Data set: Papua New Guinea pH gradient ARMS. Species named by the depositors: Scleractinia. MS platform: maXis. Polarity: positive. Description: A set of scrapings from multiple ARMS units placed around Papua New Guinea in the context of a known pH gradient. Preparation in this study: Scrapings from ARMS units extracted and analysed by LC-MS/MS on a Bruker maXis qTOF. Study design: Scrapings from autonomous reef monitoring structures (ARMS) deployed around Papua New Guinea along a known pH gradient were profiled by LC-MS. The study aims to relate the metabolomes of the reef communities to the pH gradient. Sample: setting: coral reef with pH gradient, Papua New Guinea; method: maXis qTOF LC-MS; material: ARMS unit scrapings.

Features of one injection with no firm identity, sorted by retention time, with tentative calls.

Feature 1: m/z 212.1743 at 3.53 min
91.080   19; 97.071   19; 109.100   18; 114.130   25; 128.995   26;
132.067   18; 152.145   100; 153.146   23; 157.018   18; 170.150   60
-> Ion formula probably C11H22N3O+. A better scan would help confirm this. Much of the strong signal is not assigned to this ion.

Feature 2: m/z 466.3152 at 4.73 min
183.119   26; 199.148   30 = C15H19+; 209.131   49 = C16H17+; 211.146   28 = C16H19+; 213.163   40 = C16H21+;
227.142   26 = C16H19O+; 293.228   26 = C15H33O5+; 319.240   33 = C24H31+; 337.251   100 = C24H33O+; 412.284   78 = C26H38NO3+ (loss of 3 H2O)
-> [M+H]+ of C26H43NO6, probably glycocholic acid, CC(CCC(=O)NCC(=O)O)C1CCC2C3C(O)CC4CC(O)CCC4(C)C3CC(O)C12C. Likely class: Steroids and steroid derivatives.
Ranked candidates for C26H43NO6 [M+H]+: glycocholic acid, CC(CCC(=O)NCC(=O)O)C1CCC2C3C(O)CC4CC(O)CCC4(C)C3CC(O)C12C, p=0.82; none of these, p=0.18

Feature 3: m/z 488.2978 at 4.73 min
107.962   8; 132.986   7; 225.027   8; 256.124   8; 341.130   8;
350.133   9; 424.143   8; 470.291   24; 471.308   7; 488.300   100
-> Ion formula probably C26H43NNaO6+. A better scan would help confirm this.

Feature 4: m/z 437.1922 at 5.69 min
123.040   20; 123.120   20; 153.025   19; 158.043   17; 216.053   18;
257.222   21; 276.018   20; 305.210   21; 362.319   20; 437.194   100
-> Ion formula probably C24H30NaO6+. This ion alone may not settle the call. Much of the strong signal is not assigned to this ion.

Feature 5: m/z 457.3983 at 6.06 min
112.074   19 = C6H10NO+; 116.070   56 = C5H10NO2+; 158.079   56 = C7H12NO3+; 282.280   8 = C18H36NO+; 334.304   8;
380.312   42 = C23H42NO3+ (loss of C3H11NO); 381.317   11; 398.328   66 = C23H44NO4+ (loss of C3H9N); 399.327   20; 457.400   100 = C26H53N2O4+ (precursor)
-> Ion formula probably C26H53N2O4+.

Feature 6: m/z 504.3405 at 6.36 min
98.976   12; 104.106   27 = C5H14NO+; 319.129   11 = C12H25NaO6P+; 323.109   11; 354.907   11;
401.233   11; 445.264   100 = C21H43NaO6P+ (loss of C3H9N); 445.371   12; 446.267   21; 446.324   11
-> A weak lead: LPC O-16:0, C24H52NO6P, [M+Na]+. A better scan would help confirm this.

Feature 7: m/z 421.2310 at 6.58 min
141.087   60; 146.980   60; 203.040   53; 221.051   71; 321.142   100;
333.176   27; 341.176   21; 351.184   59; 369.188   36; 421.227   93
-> [M+Na]+ of C18H39O7P; best candidate, uncertain: Tri(butoxyethyl)phosphate, CCCCOCCOP(=O)(OCCOCCCC)OCCOCCCC.

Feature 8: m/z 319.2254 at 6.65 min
93.069   32 = C7H9+; 117.069   68 = C9H9+; 128.065   36; 131.086   34 = C10H11+; 143.084   40 = C11H11+;
147.117   33 = C11H15+; 151.110   100 = C10H15O+; 153.128   20 = C10H17O+; 185.133   25 = C14H17+; 187.109   25 = C13H15O+
-> Ion formula probably C20H31O3+.

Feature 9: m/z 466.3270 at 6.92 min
107.090   14; 121.107   13; 155.008   13 = C3H8O5P+; 231.931   12; 294.315   100 = C20H40N+;
295.318   13; 312.325   27 = C20H42NO+; 330.996   15; 392.300   16; 464.313   18
-> A weak lead: LPE O-18:1, C23H48NO6P, [M+H]+.

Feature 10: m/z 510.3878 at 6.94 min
104.106   100 = C5H14NO+; 104.141   11; 111.114   11; 125.000   10 = C2H6O4P+; 183.136   10 = C11H19O2+;
184.072   64 = C5H15NO4P+; 217.101   10; 275.165   11; 508.361   10; 510.387   23 = C26H57NO6P+ (precursor)
-> Likely formula C26H56NO6P ([M+H]+, ion C26H57NO6P+).

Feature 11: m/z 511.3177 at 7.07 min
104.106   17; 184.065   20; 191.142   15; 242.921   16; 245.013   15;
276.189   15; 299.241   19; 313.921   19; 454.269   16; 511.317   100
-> Ion formula probably C30H48KO4+. This ion alone may not settle the call. Much of the strong signal is not assigned to this ion.

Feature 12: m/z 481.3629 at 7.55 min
158.978   4; 191.103   65 = C10H16NaO2+; 192.107   16; 273.024   4; 313.251   26;
314.253   9; 329.244   54; 330.247   11; 463.354   11 = C30H48NaO2+ (loss of H2O); 481.366   100 = C30H50NaO3+ (precursor)
-> Ion formula probably C30H50NaO3+.

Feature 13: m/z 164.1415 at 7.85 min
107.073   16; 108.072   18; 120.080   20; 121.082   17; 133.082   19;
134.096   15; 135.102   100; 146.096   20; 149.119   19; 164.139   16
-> Likely formula C11H17N ([M+H]+, ion C11H18N+). Much of the strong signal is not assigned to this ion.

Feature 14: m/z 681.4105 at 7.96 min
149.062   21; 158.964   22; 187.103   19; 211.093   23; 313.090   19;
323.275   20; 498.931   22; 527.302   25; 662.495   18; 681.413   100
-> Ion formula probably C42H58NaO6+. This ion alone may not settle the call. Much of the strong signal is not assigned to this ion.

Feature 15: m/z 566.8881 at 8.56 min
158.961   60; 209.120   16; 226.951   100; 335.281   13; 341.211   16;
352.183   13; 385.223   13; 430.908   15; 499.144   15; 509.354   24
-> Probably not a sample metabolite as such: salt cluster ion, C8O8F12Na5+. A better scan would help confirm this.

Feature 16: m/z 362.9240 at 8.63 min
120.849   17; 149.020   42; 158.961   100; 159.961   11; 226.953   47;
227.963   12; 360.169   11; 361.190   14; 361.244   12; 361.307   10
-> Probably not a sample metabolite as such: salt cluster ion, C5H5O10Na6+.

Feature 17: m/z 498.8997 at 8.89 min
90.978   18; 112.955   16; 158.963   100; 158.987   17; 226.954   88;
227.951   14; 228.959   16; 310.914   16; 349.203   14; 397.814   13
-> Likely inorganic or metal-containing ion. A better scan would help confirm this.

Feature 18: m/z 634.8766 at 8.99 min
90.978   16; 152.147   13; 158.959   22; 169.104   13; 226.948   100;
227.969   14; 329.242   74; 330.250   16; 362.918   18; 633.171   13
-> Likely inorganic or metal-containing ion. A better scan would help confirm this.

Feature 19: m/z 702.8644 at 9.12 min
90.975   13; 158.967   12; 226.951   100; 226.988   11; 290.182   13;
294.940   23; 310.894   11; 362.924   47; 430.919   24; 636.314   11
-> Probably not a sample metabolite as such: salt cluster ion, C7H14O21P2Na9+. A better scan would help confirm this.

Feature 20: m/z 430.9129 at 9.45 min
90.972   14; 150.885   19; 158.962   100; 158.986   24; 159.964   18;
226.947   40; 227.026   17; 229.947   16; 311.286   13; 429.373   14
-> Likely inorganic or metal-containing ion. A better scan would help confirm this.

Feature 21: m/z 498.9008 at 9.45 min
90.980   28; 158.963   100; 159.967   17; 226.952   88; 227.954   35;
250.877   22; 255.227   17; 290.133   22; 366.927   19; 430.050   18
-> Likely inorganic or metal-containing ion. A better scan would help confirm this.

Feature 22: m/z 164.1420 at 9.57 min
94.063   25 = C6H8N+ (loss of C5H10); 107.070   17; 120.080   39 = C8H10N+ (loss of C3H8); 134.097   76 = C9H12N+ (loss of C2H6); 135.103   100;
136.108   33; 137.109   18; 148.108   20; 149.119   42; 164.140   31
-> Likely formula C11H17N ([M+H]+, ion C11H18N+). A better scan would help confirm this.

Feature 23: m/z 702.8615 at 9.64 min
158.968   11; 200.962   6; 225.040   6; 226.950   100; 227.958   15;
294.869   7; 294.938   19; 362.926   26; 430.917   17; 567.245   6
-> Probably not a sample metabolite as such: salt cluster ion, C7H14O21P2Na9+. A better scan would help confirm this.

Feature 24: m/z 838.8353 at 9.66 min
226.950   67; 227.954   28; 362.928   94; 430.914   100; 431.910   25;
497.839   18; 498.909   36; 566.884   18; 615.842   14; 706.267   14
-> Probably not a sample metabolite as such: salt cluster ion, C12H12O24Na13+. A better scan would help confirm this.

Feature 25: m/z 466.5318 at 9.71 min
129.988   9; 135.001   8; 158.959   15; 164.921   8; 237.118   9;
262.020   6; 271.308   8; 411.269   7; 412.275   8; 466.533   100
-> Ion formula probably C32H68N+. A better scan would help confirm this.

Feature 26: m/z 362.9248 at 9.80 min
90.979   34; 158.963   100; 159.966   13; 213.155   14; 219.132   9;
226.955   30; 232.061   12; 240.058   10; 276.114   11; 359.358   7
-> Probably not a sample metabolite as such: salt cluster ion, C5H5O10Na6+.

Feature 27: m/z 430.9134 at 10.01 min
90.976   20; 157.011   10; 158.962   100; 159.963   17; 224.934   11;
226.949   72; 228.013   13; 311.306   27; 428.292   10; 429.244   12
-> Likely inorganic or metal-containing ion.

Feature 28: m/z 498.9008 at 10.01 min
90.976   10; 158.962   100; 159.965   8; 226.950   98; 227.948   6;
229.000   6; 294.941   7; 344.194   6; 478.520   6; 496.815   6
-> Likely inorganic or metal-containing ion.

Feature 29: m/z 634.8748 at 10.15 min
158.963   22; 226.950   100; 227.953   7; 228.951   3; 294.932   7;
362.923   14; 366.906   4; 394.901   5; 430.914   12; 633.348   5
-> Likely inorganic or metal-containing ion.

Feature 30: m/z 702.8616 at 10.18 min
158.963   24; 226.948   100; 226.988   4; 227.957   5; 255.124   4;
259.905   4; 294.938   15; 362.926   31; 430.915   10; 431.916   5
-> Probably not a sample metabolite as such: salt cluster ion, C7H14O21P2Na9+. A better scan would help confirm this.

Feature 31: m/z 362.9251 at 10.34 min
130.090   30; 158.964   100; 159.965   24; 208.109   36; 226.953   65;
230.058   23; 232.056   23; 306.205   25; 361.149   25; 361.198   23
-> Likely inorganic or metal-containing ion. A better scan would help confirm this.

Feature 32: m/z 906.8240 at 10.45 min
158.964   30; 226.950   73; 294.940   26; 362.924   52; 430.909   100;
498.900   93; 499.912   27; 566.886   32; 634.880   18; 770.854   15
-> Probably not a sample metabolite as such: salt cluster ion, C13H13O26Na14+.

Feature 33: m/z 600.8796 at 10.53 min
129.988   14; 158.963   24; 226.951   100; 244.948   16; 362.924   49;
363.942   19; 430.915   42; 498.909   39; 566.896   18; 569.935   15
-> Likely inorganic or metal-containing ion. A better scan would help confirm this.

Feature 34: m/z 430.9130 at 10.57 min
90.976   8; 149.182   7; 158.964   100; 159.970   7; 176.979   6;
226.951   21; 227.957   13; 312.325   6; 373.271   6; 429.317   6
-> Likely inorganic or metal-containing ion.
